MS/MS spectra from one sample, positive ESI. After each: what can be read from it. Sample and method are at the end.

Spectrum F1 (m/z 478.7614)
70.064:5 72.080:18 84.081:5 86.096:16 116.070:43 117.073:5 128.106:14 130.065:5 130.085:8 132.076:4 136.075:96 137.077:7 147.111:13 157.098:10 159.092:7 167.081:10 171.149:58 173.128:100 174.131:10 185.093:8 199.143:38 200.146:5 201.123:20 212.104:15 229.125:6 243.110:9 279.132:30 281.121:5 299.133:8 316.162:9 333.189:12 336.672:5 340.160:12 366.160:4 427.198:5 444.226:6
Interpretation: Small ions: 173.128 C8H17N2O2+, 171.149 C9H19N2O+, 167.081 C8H11N2O2+, 136.075 C8H10NO+, 116.070 C5H10NO2+, 86.096 C5H12N+, 72.080 C4H10N+. Possible markers: 136.075 (tyrosine immonium), 86.096 (leucine or isoleucine immonium). Retention time: 180 s.

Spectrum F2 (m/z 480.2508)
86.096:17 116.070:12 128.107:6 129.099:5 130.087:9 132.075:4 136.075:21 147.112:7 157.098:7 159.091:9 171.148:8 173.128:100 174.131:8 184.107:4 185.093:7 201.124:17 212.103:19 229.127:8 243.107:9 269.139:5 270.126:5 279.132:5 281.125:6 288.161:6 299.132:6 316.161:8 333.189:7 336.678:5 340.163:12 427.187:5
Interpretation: Small ions: 173.128 C8H17N2O2+, 159.091 C10H11N2+, 147.112 C6H15N2O2+, 128.107 C7H14NO+, 116.070 C5H10NO2+, 86.096 C5H12N+. Possible markers: 86.096 (leucine or isoleucine immonium). Retention time: 181 s.

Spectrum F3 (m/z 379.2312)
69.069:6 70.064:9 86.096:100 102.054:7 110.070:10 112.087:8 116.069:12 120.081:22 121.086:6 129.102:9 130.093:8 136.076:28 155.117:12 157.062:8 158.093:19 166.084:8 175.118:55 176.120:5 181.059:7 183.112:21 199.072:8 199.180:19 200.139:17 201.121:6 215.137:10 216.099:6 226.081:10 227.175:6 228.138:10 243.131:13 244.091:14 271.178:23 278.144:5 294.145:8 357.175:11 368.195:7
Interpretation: Small ions: 155.117 C8H15N2O+, 129.102 C6H13N2O+, 112.087 C5H10N3+, 86.096 C5H12N+. Possible markers: 86.096 (leucine or isoleucine immonium). Retention time: 181 s.

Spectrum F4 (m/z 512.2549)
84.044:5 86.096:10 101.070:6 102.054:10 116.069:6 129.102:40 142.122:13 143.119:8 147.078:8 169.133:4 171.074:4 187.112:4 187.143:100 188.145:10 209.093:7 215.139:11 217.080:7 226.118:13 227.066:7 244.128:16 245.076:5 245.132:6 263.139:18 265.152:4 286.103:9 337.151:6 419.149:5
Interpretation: Small ions: 142.122 C8H16NO+, 129.102 C6H13N2O+, 102.054 C4H8NO2+, 101.070 C4H9N2O+, 86.096 C5H12N+. Retention time: 182 s.

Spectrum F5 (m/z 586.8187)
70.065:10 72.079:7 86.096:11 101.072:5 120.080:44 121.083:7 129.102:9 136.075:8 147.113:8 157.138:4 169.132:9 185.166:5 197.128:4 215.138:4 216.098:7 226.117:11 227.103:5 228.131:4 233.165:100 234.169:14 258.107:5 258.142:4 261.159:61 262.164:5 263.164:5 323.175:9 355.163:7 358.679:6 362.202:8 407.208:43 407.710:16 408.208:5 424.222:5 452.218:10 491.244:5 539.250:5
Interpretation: Small ions: 136.075 C8H10NO+, 129.102 C6H13N2O+, 120.080 C8H10N+, 86.096 C5H12N+, 70.065 C4H8N+. Possible markers: 120.080 (phenylalanine immonium). Retention time: 186 s.

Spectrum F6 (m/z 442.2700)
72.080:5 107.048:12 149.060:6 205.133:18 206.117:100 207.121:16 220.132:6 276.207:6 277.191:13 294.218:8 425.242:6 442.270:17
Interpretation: C25H36N3O4+; most likely C25H35N3O4 as [M+H]+. No structure assigned. Retention time: 192 s.
Possible structures for C25H35N3O4 [M+H]+ (probability): NCCCCN(CCCNC(=O)CCc1ccc(O)cc1)C(=O)CCc1ccc(O)cc1 (in silico) 0.11; O=C(CCc1ccc(O)cc1)NCCCCNCCCNC(=O)CCc1ccc(O)cc1 (in silico) 0.05; other 0.84
Annotated peaks: 442.270 = C25H36N3O4+ (precursor); 425.242 = C25H33N2O4+ (loss of NH3); 294.218 = C16H28N3O2+; 277.191 = C16H25N2O2+; 276.207 = C16H26N3O+; 220.132 = C13H18NO2+; 206.117 = C12H16NO2+; 205.133 = C12H17N2O+; 149.060 = C9H9O2+; 107.048 = C7H7O+; 72.080 = C4H10N+

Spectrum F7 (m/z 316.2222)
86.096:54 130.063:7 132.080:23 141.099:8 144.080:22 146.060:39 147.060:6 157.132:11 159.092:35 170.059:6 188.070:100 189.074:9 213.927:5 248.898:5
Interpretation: Best ion formula, uncertain: C15H30N3O4+. Retention time: 195 s.
Annotated peaks: 170.059 = C11H8NO+; 159.092 = C10H11N2+; 157.132 = C8H17N2O+; 146.060 = C9H8NO+; 144.080 = C10H10N+; 132.080 = C9H10N+; 86.096 = C5H12N+

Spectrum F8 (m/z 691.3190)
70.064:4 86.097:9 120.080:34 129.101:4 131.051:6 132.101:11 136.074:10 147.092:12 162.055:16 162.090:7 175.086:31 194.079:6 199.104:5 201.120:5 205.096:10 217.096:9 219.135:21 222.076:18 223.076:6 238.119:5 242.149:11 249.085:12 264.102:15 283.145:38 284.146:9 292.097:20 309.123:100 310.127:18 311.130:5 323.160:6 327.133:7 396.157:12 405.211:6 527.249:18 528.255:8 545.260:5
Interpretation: Best ion formula, uncertain: C33H47N4O12+. Retention time: 195 s.
Annotated peaks: 545.260 = C27H37N4O8+; 527.249 = C27H35N4O7+; 396.157 = C23H24O6+•; 327.133 = C18H19N2O4+; 323.160 = C16H23N2O5+; 309.123 = C18H17N2O3+; 264.102 = C17H14NO2+; 249.085 = C12H13N2O4+; 242.149 = C11H20N3O3+; 238.119 = C11H16N3O3+; 222.076 = C11H12NO4+; 217.096 = C12H13N2O2+; 205.096 = C11H13N2O2+; 175.086 = C10H11N2O+; 162.055 = C9H8NO2+; 147.092 = C9H11N2+; 136.074 = C6H8N4+•; 129.101 = C6H13N2O+; 120.080 = C8H10N+; 86.097 = C5H12N+; 70.064 = C4H8N+

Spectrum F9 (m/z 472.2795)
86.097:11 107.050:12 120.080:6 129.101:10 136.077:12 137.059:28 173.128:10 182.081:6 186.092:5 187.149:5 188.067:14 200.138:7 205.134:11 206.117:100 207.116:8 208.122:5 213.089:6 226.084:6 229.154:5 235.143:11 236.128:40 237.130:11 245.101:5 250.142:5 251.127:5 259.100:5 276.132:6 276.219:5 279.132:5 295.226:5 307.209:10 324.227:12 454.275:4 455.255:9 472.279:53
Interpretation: C26H38N3O5+; most likely C26H37N3O5 as [M+H]+. No structure assigned. Retention time: 196 s.
Possible structures for C26H37N3O5 [M+H]+ (probability): COc1cc(CCC(=O)NCCCCNCCCNC(=O)CCc2ccc(O)cc2)ccc1O (in silico) 0.17; COc1cc(CCC(=O)NCCCCNCCCNC(=O)CCc2cccc(O)c2)ccc1O (in silico) 0.03; other 0.80
Annotated peaks: 472.279 = C26H38N3O5+ (precursor); 324.227 = C17H30N3O3+; 295.226 = C18H31O3+; 279.132 = C14H19N2O4+; 276.132 = C14H18N3O3+; 251.127 = C14H19O4+; 236.128 = C13H18NO3+; 235.143 = C13H19N2O2+; 229.154 = C11H21N2O3+; 207.116 = C16H15+; 206.117 = C12H16NO2+; 200.138 = C9H18N3O2+; 182.081 = C9H12NO3+; 173.128 = C8H17N2O2+; 137.059 = C8H9O2+; 129.101 = C6H13N2O+; 120.080 = C8H10N+; 86.097 = C5H12N+

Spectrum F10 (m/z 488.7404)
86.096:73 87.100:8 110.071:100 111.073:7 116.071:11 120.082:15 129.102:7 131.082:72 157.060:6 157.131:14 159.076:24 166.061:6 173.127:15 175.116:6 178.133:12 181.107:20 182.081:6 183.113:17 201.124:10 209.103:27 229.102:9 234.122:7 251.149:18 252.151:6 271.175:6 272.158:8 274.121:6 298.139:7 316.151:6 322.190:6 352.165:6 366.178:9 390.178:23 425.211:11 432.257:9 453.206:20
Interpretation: Small ions: 159.076 C6H11N2O3+, 157.060 C6H9N2O3+, 131.082 C5H11N2O2+, 129.102 C6H13N2O+, 110.071 C5H8N3+, 86.096 C5H12N+. Possible markers: 110.071 (histidine immonium), 86.096 (leucine or isoleucine immonium). Retention time: 197 s.

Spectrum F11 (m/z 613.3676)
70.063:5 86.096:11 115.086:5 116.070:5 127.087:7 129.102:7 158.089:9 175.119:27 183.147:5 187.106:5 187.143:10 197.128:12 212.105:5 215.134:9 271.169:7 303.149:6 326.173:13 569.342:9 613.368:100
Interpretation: C27H49N8O8+; most likely C27H48N8O8 as [M+H]+. No structure assigned. This scan alone may not settle the call. Retention time: 199 s.
Annotated peaks: 613.368 = C27H49N8O8+ (precursor); 326.173 = C20H24NO3+; 271.169 = C18H23O2+; 212.105 = C12H12N4+•; 197.128 = C10H17N2O2+; 187.143 = C9H19N2O2+; 187.106 = C8H15N2O3+; 175.119 = C6H15N4O2+; 129.102 = C6H13N2O+; 127.087 = C6H11N2O+; 116.070 = C5H10NO2+; 115.086 = C5H11N2O+; 86.096 = C5H12N+

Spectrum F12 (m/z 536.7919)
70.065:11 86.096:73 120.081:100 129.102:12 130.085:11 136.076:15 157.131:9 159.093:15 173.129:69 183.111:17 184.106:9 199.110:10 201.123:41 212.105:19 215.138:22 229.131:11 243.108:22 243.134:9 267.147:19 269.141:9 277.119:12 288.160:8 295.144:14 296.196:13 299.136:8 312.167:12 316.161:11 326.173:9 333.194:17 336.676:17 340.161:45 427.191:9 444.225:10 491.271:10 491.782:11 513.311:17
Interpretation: Small ions: 129.102 C6H13N2O+, 120.081 C8H10N+, 86.096 C5H12N+, 70.065 C4H8N+. Possible markers: 120.081 (phenylalanine immonium), 86.096 (leucine or isoleucine immonium). Retention time: 204 s.

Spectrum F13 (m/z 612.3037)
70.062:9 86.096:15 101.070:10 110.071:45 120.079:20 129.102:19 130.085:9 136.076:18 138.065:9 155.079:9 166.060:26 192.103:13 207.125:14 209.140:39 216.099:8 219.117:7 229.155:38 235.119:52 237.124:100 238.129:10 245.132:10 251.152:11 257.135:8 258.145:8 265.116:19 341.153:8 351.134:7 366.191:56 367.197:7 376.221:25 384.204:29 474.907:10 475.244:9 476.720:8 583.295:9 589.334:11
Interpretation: Best ion formula, uncertain: C27H43N6O10+. The selected precursor is its M+1 isotope peak. Retention time: 207 s.

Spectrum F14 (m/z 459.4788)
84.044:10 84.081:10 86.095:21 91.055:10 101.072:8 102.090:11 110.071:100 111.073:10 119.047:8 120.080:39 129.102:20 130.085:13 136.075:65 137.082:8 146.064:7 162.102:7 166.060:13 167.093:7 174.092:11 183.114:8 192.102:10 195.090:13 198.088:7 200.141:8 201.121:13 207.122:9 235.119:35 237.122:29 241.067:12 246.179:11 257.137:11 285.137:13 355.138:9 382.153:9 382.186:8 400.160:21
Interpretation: Small ions: 166.060 C7H8N3O2+, 162.102 C9H12N3+, 137.082 C6H9N4+, 129.102 C6H13N2O+, 120.080 C8H10N+, 110.071 C5H8N3+, 84.081 C5H10N+, 84.044 C4H6NO+. Possible markers: 120.080 (phenylalanine immonium), 110.071 (histidine immonium). Retention time: 207 s.

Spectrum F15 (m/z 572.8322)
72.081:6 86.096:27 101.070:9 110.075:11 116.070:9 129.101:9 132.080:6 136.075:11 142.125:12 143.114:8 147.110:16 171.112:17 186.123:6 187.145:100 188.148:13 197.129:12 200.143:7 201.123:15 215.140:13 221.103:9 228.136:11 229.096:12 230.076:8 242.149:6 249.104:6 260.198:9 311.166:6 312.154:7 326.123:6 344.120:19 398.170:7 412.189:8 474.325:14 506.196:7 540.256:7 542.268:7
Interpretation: Small ions: 136.075 C8H10NO+, 132.080 C9H10N+, 116.070 C5H10NO2+, 86.096 C5H12N+, 72.081 C4H10N+. Possible markers: 86.096 (leucine or isoleucine immonium). Retention time: 209 s.

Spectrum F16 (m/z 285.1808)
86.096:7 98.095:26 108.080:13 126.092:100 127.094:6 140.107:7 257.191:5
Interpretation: Best ion formula, uncertain: C14H25N2O4+. This ion alone may not settle the call. Retention time: 212 s.
Annotated peaks: 140.107 = C8H14NO+; 126.092 = C7H12NO+; 108.080 = C7H10N+; 86.096 = C5H12N+

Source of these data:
Species: Acinonyx jubatus
Acquired on: maXis
Preparation in this study: Dried feces extracted with methanol-water (1:1); sulfadimethoxine internal standard; C18 reverse-phase UHPLC with Bruker maXis Impact HD, positive ESI, data-dependent MS/MS.
This injection: material: feces; health: healthy; method: C18 positive ESI maXis; time: DAY 6; treatment: diet change to new meat diet
Title: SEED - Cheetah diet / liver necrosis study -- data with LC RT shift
Keywords: cheetah, liver, diet, food, fecal, retention time shift
